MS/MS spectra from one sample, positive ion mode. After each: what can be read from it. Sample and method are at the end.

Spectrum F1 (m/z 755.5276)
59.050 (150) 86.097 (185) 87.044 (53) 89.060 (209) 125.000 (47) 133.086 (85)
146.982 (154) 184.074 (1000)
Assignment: Fragments with one fitting formula: 133.086 C6H13O3+, 89.060 C4H9O2+, 87.044 C4H7O2+, 86.097 C5H12N+, 59.050 C3H7O+. Often a marker: 89.060 (polyethylene glycol unit); isomers are possible. It comes off at 6.9 min.

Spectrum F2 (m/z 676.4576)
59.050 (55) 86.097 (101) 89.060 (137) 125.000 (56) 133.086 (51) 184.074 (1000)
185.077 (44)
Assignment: Main product ions: 184.074 C5H15NO4P+, 86.097 C5H12N+. Ion C35H67NO9P+, likely [M+H]+ of C35H66NO9P; structure open. (p = 0.76). It comes off at 5.9 min.

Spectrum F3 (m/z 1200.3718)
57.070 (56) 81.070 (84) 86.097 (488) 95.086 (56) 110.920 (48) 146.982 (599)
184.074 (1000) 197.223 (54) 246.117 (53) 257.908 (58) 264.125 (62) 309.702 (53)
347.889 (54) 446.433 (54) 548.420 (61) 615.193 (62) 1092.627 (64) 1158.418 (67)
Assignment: Fragments with one fitting formula: 95.086 C7H11+, 86.097 C5H12N+, 81.070 C6H9+, 57.070 C4H9+. It comes off at 7.0 min.

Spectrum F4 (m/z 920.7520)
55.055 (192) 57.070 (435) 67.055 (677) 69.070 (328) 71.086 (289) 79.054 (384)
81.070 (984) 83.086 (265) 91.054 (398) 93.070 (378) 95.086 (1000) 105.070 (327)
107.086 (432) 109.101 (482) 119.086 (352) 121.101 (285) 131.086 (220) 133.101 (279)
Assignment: Fragments with one fitting formula: 109.101 C8H13+, 95.086 C7H11+, 81.070 C6H9+, 67.055 C5H7+, 57.070 C4H9+. It comes off at 7.3 min.

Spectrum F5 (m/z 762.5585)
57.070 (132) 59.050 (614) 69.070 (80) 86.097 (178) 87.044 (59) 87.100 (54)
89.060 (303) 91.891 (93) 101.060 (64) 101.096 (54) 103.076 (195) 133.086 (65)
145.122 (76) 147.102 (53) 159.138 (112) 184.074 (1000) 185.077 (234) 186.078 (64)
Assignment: Fragments with one fitting formula: 103.076 C5H11O2+, 89.060 C4H9O2+, 86.097 C5H12N+, 59.050 C3H7O+, 57.070 C4H9+. Often a marker: 89.060 (polyethylene glycol unit); isomers are possible. It comes off at 4.9 min.

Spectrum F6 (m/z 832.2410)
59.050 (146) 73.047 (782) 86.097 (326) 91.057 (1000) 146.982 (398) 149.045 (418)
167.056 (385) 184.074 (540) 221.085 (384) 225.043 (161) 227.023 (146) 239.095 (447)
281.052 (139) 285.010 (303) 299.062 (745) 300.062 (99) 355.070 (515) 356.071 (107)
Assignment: Fragments with one fitting formula: 149.045 C5H9O5+, 86.097 C5H12N+, 59.050 C3H7O+. It comes off at 7.8 min.

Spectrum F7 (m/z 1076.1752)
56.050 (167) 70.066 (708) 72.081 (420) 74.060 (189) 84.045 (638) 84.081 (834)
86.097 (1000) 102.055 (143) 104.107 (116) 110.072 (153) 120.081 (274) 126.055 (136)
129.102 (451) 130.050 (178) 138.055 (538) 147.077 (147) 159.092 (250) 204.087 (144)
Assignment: Fragments with one fitting formula: 138.055 C7H8NO2+, 86.097 C5H12N+, 84.081 C5H10N+, 84.045 C4H6NO+, 70.066 C4H8N+. Often a marker: 86.097 (leucine or isoleucine immonium), 84.081 (lysine or pipecolate immonium), 84.045 (glutamate or glutamine fragment); isomers are possible. It comes off at 4.8 min.

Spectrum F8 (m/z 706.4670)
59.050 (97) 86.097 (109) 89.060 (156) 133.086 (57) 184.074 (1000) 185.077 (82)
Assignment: Fragment formulas: 184.074 C5H15NO4P+, 86.097 C5H12N+. The ion is C36H69NO10P+. (p = 0.98). It comes off at 6.2 min.

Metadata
Sample origin: Mus musculus
Instrument: Q Exactive
Preparation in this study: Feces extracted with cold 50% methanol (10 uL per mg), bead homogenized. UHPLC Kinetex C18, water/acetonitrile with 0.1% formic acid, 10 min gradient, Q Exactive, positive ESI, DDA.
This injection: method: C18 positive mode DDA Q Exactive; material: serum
Study: Maternal Infant Mouse Antibiotics
